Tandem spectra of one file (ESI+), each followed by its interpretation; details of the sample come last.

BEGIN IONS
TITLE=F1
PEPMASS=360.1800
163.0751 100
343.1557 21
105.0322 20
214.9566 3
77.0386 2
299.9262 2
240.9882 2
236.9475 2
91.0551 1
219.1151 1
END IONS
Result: Tentatively Di(propylene glycol) dibenzoate, CC(COCC(C)OC(=O)c1ccccc1)OC(=O)c1ccccc1 or a related isomer (C20H22O5, [M+NH4]+). Observed at 1.0 min.
Candidates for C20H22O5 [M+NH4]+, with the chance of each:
  40% Di(propylene glycol) dibenzoate, CC(COCC(C)OC(=O)c1ccccc1)OC(=O)c1ccccc1
  8% 3-(3-benzoyloxypropoxy)propyl benzoate, O=C(OCCCOCCCOC(=O)c1ccccc1)c1ccccc1
  4% 2-(2-benzoyloxypropoxy)propyl benzoate, CC(COC(=O)c1ccccc1)OCC(C)OC(=O)c1ccccc1
  3% 2-(1-benzoyloxypropan-2-yloxy)propyl benzoate, CC(COC(=O)c1ccccc1)OC(C)COC(=O)c1ccccc1
  45% other
Fragment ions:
  m/z 163.0751 C10H11O2+
  m/z 343.1557 C20H23O5+

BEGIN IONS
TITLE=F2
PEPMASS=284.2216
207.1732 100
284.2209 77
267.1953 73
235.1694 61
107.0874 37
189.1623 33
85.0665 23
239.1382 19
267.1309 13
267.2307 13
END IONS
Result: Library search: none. Tentative formulas, best first: C16H30NO3+, score 0.79. Assuming C16H30NO3+: fragments: 267.1953 C16H27O3+, 235.1694 C15H23O2+, 207.1732 C14H23O+. Precursor loses NH3 to 267.1953. Observed at 1.0 min.

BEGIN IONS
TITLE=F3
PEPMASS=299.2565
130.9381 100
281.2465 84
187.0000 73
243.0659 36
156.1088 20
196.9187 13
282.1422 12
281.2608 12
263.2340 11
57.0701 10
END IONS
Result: Composition C18H35O3+; not identified further. This scan alone may not settle the call. Much of the strong signal is not assigned to this ion. Observed at 1.0 min.

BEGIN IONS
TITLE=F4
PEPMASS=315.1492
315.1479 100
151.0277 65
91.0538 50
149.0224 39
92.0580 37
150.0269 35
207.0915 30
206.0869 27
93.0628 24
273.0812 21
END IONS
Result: Ion formula probably C19H21O4+. What was isolated is the M+2 isotope of that ion. Observed at 1.0 min.

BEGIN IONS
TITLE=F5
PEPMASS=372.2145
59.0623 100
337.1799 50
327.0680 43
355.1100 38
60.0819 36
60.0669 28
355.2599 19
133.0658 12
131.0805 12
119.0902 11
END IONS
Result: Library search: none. No confident formula. Precursor loses H2O + NH3 to 337.1799. Low-mass fragments fit 131.0805 C5H11N2O2+, 60.0819 C3H10N+. Observed at 1.0 min.

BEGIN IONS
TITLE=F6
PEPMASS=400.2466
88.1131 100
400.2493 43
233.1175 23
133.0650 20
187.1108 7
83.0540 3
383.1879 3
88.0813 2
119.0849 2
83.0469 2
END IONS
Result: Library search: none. Tentative formulas, best first: C24H34NO4+, score 0.84. Top candidate: [M+H]+ of C24H33NO4. Assuming C24H34NO4+: fragments: 233.1175 C14H17O3+, 187.1108 C13H15O+, 133.0650 C9H9O+, 88.1131 C5H14N+. Observed at 1.0 min.

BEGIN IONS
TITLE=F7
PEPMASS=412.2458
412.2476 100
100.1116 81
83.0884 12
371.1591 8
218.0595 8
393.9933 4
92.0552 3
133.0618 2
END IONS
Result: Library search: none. Tentative formulas, best first: C25H34NO4+, score 0.32. Low-mass fragments fit 100.1116 C6H14N+. Observed at 1.0 min.

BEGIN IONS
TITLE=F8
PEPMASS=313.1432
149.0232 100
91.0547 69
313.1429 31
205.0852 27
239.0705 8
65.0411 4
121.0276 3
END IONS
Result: Likely Benzyl butyl phthalate, CCCCOC(=O)c1ccccc1C(=O)OCc1ccccc1 or a close isomer (C19H20O4, [M+H]+). Observed at 1.1 min.
Candidates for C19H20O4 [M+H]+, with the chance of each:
  45% Benzyl butyl phthalate, CCCCOC(=O)c1ccccc1C(=O)OCc1ccccc1
  55% other
Fragment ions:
  m/z 91.0547 C7H7+
  m/z 149.0232 C8H5O3+
  m/z 205.0852 C12H13O3+
  m/z 239.0705 C15H11O3+
  m/z 313.1429 C19H21O4+ (precursor)

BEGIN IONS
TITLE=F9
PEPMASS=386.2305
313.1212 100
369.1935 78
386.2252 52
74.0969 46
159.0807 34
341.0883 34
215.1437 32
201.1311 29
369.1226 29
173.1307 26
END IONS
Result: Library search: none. No confident formula. Low-mass fragments fit 74.0969 C4H12N+. Observed at 1.1 min.

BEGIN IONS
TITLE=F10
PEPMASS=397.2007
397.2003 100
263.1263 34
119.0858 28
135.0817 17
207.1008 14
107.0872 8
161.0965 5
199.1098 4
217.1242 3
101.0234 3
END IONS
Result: Ion formula probably C24H29O5+. Observed at 1.1 min.
Candidates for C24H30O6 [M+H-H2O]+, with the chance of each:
  10% Dimethyldibenzylidene sorbitol, Cc1ccc(C2OC3COC(c4ccc(C)c(C)c4)OC3C(C(O)CO)O2)cc1C
  3% Cc1cc(C)cc(C2OC3COC(c4cc(C)cc(C)c4)OC3C(C(O)CO)O2)c1
  87% other
Fragment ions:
  m/z 101.0234 C4H5O3+
  m/z 119.0858 C9H11+
  m/z 135.0817 C9H11O+
  m/z 161.0965 C11H13O+
  m/z 207.1008 C12H15O3+
  m/z 263.1263 C15H19O4+
  m/z 397.2003 C24H29O5+ (precursor)

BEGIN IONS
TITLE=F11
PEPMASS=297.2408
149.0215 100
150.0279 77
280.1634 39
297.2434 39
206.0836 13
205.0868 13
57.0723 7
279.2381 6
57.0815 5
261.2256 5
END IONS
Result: Ion formula probably C18H33O3+. This scan alone may not settle the call. Much of the strong signal is not assigned to this ion. Observed at 1.1 min.

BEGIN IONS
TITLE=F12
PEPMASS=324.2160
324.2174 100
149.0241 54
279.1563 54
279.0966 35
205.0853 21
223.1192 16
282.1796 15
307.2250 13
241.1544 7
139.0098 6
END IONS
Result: Ion formula probably C18H30NO4+. This spectrum alone may not be enough to confirm it. Observed at 1.2 min.

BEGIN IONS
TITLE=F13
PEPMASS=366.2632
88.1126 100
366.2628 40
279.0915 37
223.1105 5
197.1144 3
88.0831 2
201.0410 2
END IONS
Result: Ion formula probably C21H36NO4+. This scan alone may not settle the call. Observed at 1.2 min.
Fragment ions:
  m/z 88.1126 C5H14N+
  m/z 366.2628 C21H36NO4+ (precursor)

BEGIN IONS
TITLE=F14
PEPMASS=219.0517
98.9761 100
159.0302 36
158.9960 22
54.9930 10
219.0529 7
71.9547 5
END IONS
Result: Reads as metal adduct ion. Observed at 1.2 min.

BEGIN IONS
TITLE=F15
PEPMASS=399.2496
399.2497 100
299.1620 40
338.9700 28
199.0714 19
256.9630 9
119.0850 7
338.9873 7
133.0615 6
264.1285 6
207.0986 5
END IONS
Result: Tentatively Tri(butoxyethyl)phosphate, CCCCOCCOP(=O)(OCCOCCCC)OCCOCCCC or a related isomer (C18H39O7P, [M+H]+). Observed at 1.2 min.

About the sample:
Sample origin: Homo sapiens
Sample: treatment: vehicle control (untreated); material: white adipose tissue; method: positive ion mode
Dataset: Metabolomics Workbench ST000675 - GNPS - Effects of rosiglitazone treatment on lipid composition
